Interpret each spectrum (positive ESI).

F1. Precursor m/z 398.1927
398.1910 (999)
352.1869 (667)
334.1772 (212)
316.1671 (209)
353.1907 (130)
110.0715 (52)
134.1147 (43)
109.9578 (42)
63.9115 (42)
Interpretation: Precursor loses CH2O2 to 352.1869, CH2O2 + H2O to 334.1772. By mass alone: 110.0715 C5H8N3+. RT = 131 s

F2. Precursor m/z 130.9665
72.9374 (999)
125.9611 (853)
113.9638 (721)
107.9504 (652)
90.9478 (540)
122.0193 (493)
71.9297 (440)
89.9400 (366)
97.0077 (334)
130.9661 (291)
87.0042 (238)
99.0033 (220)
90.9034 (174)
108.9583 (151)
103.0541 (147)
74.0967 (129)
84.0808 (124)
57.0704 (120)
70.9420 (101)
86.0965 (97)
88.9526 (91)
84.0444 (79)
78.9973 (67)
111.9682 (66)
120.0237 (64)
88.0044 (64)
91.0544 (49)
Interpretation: Likely iron adduct ion: FeC2H5NO2+. Confidence 0.97. RT = 135 s

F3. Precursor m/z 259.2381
259.2384 (999) "C14H31N2O2+ precursor"
241.2278 (262) "C14H29N2O+"
140.1434 (226) "C9H18N+"
86.0964 (190) "C5H12N+"
242.1756 (88)
84.0808 (88) "C5H10N+"
170.1540 (80) "C10H20NO+"
224.1644 (77)
101.0598 (62) "C5H9O2+"
57.0703 (62) "C4H9+"
198.0760 (60)
85.0648 (60) "C5H9O+"
72.0808 (57) "C4H10N+"
146.0448 (51)
98.0959 (48) "C6H12N+"
139.8645 (46)
163.8933 (44)
67.8862 (37)
55.0160 (34)
54.0030 (31)
Interpretation: Ion C14H31N2O2+, likely [M+H]+ of C14H30N2O2; structure open. Confidence 0.83. RT = 134 s

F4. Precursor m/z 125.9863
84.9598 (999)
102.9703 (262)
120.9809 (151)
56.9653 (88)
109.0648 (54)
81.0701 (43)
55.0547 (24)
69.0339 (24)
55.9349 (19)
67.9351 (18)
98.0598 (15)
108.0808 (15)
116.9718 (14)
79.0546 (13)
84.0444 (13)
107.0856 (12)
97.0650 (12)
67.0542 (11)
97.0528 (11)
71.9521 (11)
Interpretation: Likely calcium adduct ion: CaC3H4NO2+. Confidence 0.65. RT = 137 s

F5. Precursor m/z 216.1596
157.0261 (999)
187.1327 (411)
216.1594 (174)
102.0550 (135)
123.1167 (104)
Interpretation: Composition C11H22NO3+; not identified further. This scan alone may not settle the call. Some main peaks are unassigned, so the spectrum may be mixed. RT = 140 s

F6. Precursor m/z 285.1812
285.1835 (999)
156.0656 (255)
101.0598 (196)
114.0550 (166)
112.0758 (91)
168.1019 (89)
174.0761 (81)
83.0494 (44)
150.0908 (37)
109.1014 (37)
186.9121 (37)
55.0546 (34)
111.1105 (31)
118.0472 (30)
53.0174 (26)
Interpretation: Ranked ion formulas (unconfirmed): C14H25N2O4+, score 0.67. The first would be C14H24N2O4 as [M+H]+. Under C14H25N2O4+: fragment formulas: 174.0761 C7H12NO4+, 168.1019 C9H14NO2+, 156.0656 C7H10NO3+, 150.0908 C9H12NO+, 114.0550 C5H8NO2+, 112.0758 C6H10NO+, 109.1014 C8H13+, 101.0598 C5H9O2+, 83.0494 C5H7O+, 55.0546 C4H7+. RT = 137 s

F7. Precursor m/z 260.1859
260.1858 (999) "C13H26NO4+ precursor"
140.1430 (224) "C9H18N+"
101.0599 (153) "C5H9O2+"
86.0965 (152) "C5H12N+"
241.2266 (137)
146.0446 (118) "C5H8NO4+"
84.0810 (114) "C5H10N+"
112.0756 (111) "C6H10NO+"
224.1640 (107) "C13H22NO2+"
83.0494 (103) "C5H7O+"
55.0548 (97) "C4H7+"
198.0759 (97)
152.0703 (72)
170.1528 (65)
85.0651 (64) "C5H9O+"
192.8527 (57)
100.0391 (55) "C4H6NO2+"
72.0811 (54) "C4H10N+"
109.8770 (48)
167.0785 (48)
50.0790 (41)
Interpretation: Ion formula probably C13H26NO4+. This scan alone may not settle the call. Confidence 0.76. RT = 133 s

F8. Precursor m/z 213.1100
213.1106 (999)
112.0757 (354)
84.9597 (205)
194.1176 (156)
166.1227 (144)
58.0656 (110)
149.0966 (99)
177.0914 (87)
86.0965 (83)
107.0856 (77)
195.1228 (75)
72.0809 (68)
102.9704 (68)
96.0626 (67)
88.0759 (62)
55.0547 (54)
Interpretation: By mass alone: 88.0759 C4H10NO+, 72.0809 C4H10N+, 55.0547 C4H7+. RT = 138 s

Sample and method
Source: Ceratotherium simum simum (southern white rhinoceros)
Acquired on: Q Exactive
Run details: method: C18 reverse phase, positive ESI, Q Exactive; setting: zoo; sex: female; health: healthy; material: feces; extract: methanol-water (1:1); latitude and longitude as deposited: 32.88 N, 117.23 W
Study: SD Zoo - Rhino fecal samples 2019
